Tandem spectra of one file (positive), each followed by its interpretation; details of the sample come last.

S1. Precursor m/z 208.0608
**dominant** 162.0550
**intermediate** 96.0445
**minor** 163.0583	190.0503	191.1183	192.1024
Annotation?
C10H10NO4+; most likely C10H9NO4 as [M+H]+. No structure assigned. (p = 0.88). Elutes at 55 s.
Fragment ions: m/z 96.0445 C5H6NO+ | m/z 162.0550 C9H8NO2+ (CH2O2 lost) | m/z 190.0503 C10H8NO3+ (H2O lost)

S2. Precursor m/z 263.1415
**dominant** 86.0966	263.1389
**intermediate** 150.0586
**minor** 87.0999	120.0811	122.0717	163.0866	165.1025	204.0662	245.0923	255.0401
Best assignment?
Ion formula probably C11H23N2O3S+. A better scan would help confirm this. (p = 0.57). Elutes at 60 s.
Fragment ions: m/z 86.0966 C5H12N+ | m/z 120.0811 C8H10N+ | m/z 150.0586 C5H12NO2S+ | m/z 163.0866 C9H11N2O+ | m/z 165.1025 C9H13N2O+ (C2H10O2S lost)
Ranked candidates for C11H22N2O3S [M+H]+: Leu-met, CSCCC(NC(=O)C(N)CC(C)C)C(=O)O 0.23 | H-Ile-Met-OH, CCC(C)C(N)C(=O)NC(CCSC)C(=O)O 0.04 | other 0.73

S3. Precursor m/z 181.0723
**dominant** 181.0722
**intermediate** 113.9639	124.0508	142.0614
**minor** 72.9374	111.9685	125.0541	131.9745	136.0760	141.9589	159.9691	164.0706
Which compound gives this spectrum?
Likely Theophylline, Cn1c(=O)c2[nH]cnc2n(C)c1=O (C7H8N4O2, [M+H]+). (p = 0.85). Elutes at 58 s.
Fragment ions: m/z 124.0508 C5H6N3O+ (C2H3NO lost) | m/z 142.0614 C5H8N3O2+ (C2HN lost) | m/z 181.0722 C7H9N4O2+ (precursor)
Ranked candidates for C7H8N4O2 [M+H]+: Theophylline, Cn1c(=O)c2[nH]cnc2n(C)c1=O 0.85 | Paraxanthine, Cn1c(O)nc2ncn(C)c2c1=O 0.07 | other 0.08

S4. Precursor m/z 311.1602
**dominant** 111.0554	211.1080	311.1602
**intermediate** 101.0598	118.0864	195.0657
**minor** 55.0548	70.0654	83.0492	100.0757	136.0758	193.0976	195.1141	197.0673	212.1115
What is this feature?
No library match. Formula candidates: C15H23N2O5+ (79% of fragment height). The first would be C15H22N2O5 as [M+H]+. Assuming C15H23N2O5+: main product ions: 211.1080 C10H15N2O3+, 195.0657 C10H11O4+, 193.0976 C10H13N2O2+, 136.0758 C8H10NO+, 118.0864 C5H12NO2+, 111.0554 C5H7N2O+, 101.0598 C5H9O2+, 100.0757 C5H10NO+, 83.0492 C5H7O+, 70.0654 C4H8N+, 55.0548 C4H7+. Elutes at 60 s.

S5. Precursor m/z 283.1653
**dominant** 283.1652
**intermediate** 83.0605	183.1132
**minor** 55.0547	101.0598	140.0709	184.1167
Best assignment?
Ion formula probably C14H23N2O4+. (p = 0.62). Elutes at 58 s.
Fragment ions: m/z 55.0547 C4H7+ | m/z 83.0605 C4H7N2+ | m/z 101.0598 C5H9O2+ | m/z 140.0709 C7H10NO2+ | m/z 183.1132 C9H15N2O2+ | m/z 283.1652 C14H23N2O4+ (precursor)
Ranked candidates for C14H23N2O4 [M]+: Cc1n(CCCCC(=O)O)cc[n+]1CCCCC(=O)O (in silico) 0.16 | other 0.84

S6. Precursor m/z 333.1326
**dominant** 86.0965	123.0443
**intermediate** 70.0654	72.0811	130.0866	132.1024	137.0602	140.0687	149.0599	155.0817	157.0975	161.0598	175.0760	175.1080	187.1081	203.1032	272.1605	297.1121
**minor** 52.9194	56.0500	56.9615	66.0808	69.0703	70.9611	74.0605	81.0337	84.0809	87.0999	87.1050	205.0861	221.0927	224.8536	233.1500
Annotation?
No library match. Formula: undetermined. Losses from the precursor: 2 H2O to 297.1121. Low-mass fragments fit 157.0975 C7H13N2O2+, 155.0817 C7H11N2O2+, 137.0602 C8H9O2+, 132.1024 C6H14NO2+, 130.0866 C6H12NO2+, 123.0443 C7H7O2+, 86.0965 C5H12N+, 84.0809 C5H10N+, 81.0337 C5H5O+, 74.0605 C3H8NO+, 72.0811 C4H10N+, 70.0654 C4H8N+, 69.0703 C5H9+, 56.0500 C3H6N+. Elutes at 56 s.

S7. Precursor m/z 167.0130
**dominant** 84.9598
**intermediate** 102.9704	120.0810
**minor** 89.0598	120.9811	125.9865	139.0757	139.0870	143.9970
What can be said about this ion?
Likely calcium adduct ion: CaC5H7N2O2+. (p = 0.86). Elutes at 57 s.

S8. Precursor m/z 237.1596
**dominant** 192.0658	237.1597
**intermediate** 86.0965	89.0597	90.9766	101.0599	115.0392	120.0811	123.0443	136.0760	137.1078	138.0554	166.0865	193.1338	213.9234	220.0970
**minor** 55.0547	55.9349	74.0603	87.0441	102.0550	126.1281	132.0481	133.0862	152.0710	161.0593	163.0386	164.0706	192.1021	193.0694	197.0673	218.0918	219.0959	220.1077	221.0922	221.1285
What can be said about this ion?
Ion formula C13H21N2O2+; adduct and structure open. A better scan would help confirm this. (p = 0.97). Elutes at 55 s.
Fragment ions: m/z 55.0547 C4H7+ | m/z 74.0603 C3H8NO+ | m/z 86.0965 C5H12N+ | m/z 87.0441 C4H7O2+ | m/z 101.0599 C5H9O2+ | m/z 102.0550 C4H8NO2+ | m/z 120.0811 C8H10N+ | m/z 123.0443 C7H7O2+ | m/z 126.1281 C8H16N+ | m/z 136.0760 C8H10NO+ | m/z 137.1078 C8H13N2+ | m/z 138.0554 C7H8NO2+ (C6H13N lost) | m/z 152.0710 C8H10NO2+ (C5H11N lost) | m/z 164.0706 C9H10NO2+ (C4H11N lost) | m/z 166.0865 C9H12NO2+ (C4H9N lost) | m/z 192.1021 C11H14NO2+ (C2H7N lost) | m/z 193.1338 C11H17N2O+ (C2H4O lost) | m/z 221.1285 C12H17N2O2+ (CH4 lost) | m/z 237.1597 C13H21N2O2+ (precursor)

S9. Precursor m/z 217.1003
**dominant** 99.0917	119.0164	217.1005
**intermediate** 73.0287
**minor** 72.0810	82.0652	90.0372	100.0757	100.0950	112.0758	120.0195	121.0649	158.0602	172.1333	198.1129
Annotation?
Ion formula probably C9H17N2O2S+. A better scan would help confirm this. (p = 0.74). Elutes at 58 s.
Fragment ions: m/z 72.0810 C4H10N+ | m/z 73.0287 C3H5O2+ | m/z 82.0652 C5H8N+ | m/z 90.0372 C3H8NS+ | m/z 99.0917 C5H11N2+ | m/z 100.0757 C5H10NO+ | m/z 112.0758 C6H10NO+ | m/z 119.0164 C4H7O2S+ (C5H10N2 lost) | m/z 121.0649 C8H9O+ (CH8N2OS lost) | m/z 217.1005 C9H17N2O2S+ (precursor)

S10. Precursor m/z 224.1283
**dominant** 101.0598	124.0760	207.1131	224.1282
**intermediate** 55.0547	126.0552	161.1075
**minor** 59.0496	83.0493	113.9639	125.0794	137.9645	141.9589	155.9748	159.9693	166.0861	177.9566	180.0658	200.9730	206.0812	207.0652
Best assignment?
Ion formula C12H18NO3+; adduct and structure open. (p = 0.99). Elutes at 59 s.
Fragment ions: m/z 55.0547 C4H7+ | m/z 59.0496 C3H7O+ | m/z 83.0493 C5H7O+ | m/z 101.0598 C5H9O2+ | m/z 124.0760 C7H10NO+ | m/z 126.0552 C6H8NO2+ (C6H10O lost) | m/z 166.0861 C9H12NO2+ (C3H6O lost) | m/z 180.0658 C9H10NO3+ (C3H8 lost) | m/z 224.1282 C12H18NO3+ (precursor)

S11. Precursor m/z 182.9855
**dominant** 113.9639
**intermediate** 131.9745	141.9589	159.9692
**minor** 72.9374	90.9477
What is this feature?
Reads as inorganic or metal-containing ion. (p = 0.80). Elutes at 55 s.

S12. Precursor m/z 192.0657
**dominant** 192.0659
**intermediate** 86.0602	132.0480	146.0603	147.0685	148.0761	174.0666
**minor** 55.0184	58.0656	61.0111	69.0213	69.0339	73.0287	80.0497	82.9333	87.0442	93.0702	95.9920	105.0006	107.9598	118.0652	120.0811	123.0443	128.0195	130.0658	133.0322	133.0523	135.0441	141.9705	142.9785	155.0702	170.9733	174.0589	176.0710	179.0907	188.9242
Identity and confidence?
Ion formula C10H10NO3+; adduct and structure open. Possibly formed in the source. Elutes at 58 s.

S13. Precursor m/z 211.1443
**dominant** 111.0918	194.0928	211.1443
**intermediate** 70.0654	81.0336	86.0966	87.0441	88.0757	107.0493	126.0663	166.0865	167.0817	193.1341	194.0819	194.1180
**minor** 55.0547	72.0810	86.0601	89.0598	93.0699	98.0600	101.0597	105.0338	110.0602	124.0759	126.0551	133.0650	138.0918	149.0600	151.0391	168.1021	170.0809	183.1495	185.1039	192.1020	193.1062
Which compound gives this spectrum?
Ion formula probably C11H19N2O2+. (p = 0.63). Elutes at 55 s.
Fragment ions: m/z 55.0547 C4H7+ | m/z 70.0654 C4H8N+ | m/z 72.0810 C4H10N+ | m/z 81.0336 C5H5O+ | m/z 86.0601 C4H8NO+ | m/z 86.0966 C5H12N+ | m/z 87.0441 C4H7O2+ | m/z 88.0757 C4H10NO+ | m/z 93.0699 C7H9+ | m/z 98.0600 C5H8NO+ | m/z 101.0597 C5H9O2+ | m/z 105.0338 C7H5O+ | m/z 107.0493 C7H7O+ | m/z 110.0602 C6H8NO+ | m/z 111.0918 C6H11N2+ | m/z 124.0759 C7H10NO+ (C4H9NO lost) | m/z 126.0551 C6H8NO2+ (C5H11N lost) | m/z 133.0650 C9H9O+ (C2H10N2O lost) | m/z 138.0918 C8H12NO+ (C3H7NO lost) | m/z 166.0865 C9H12NO2+ (C2H7N lost) | m/z 167.0817 C8H11N2O2+ (C3H8 lost) | m/z 168.1021 C9H14NO2+ (C2H5N lost) | m/z 183.1495 C10H19N2O+ (CO lost) | m/z 193.1341 C11H17N2O+ (H2O lost) | m/z 194.1180 C11H16NO2+ (NH3 lost) | m/z 211.1443 C11H19N2O2+ (precursor)

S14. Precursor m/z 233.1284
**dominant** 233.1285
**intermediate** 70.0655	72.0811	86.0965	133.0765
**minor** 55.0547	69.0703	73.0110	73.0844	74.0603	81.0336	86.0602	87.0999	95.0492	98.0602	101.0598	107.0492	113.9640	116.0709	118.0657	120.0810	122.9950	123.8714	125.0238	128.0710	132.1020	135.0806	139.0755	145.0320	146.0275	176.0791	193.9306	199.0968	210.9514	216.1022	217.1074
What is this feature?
Ion formula probably C13H17N2O2+. (p = 0.75). Elutes at 55 s.
Fragment ions: m/z 55.0547 C4H7+ | m/z 69.0703 C5H9+ | m/z 70.0655 C4H8N+ | m/z 72.0811 C4H10N+ | m/z 74.0603 C3H8NO+ | m/z 81.0336 C5H5O+ | m/z 86.0602 C4H8NO+ | m/z 86.0965 C5H12N+ | m/z 95.0492 C6H7O+ | m/z 98.0602 C5H8NO+ | m/z 101.0598 C5H9O2+ | m/z 107.0492 C7H7O+ | m/z 116.0709 C5H10NO2+ | m/z 118.0657 C8H8N+ | m/z 120.0810 C8H10N+ | m/z 128.0710 C6H10NO2+ | m/z 133.0765 C8H9N2+ | m/z 139.0755 C8H11O2+ (C5H6N2 lost) | m/z 216.1022 C13H14NO2+ (NH3 lost) | m/z 233.1285 C13H17N2O2+ (precursor)

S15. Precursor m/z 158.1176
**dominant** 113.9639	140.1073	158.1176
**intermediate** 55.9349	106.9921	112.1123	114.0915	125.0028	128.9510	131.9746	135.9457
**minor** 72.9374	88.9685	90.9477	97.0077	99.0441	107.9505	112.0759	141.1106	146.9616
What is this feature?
Ion formula C8H16NO2+; adduct and structure open. Elutes at 59 s.

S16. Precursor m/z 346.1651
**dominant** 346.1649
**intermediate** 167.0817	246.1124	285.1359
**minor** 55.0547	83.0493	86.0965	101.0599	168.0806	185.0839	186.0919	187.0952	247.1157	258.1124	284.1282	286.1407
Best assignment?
Ion formula probably C19H24NO5+. A better scan would help confirm this. (p = 0.72). Elutes at 57 s.
Fragment ions: m/z 55.0547 C4H7+ | m/z 83.0493 C5H7O+ | m/z 86.0965 C5H12N+ | m/z 101.0599 C5H9O2+ | m/z 168.0806 C12H10N+ | m/z 185.0839 C12H11NO+• | m/z 186.0919 C12H12NO+ | m/z 246.1124 C14H16NO3+ | m/z 258.1124 C15H16NO3+ (C4H8O2 lost) | m/z 284.1282 C17H18NO3+ (C2H6O2 lost) | m/z 285.1359 C17H19NO3+• | m/z 346.1649 C19H24NO5+ (precursor)
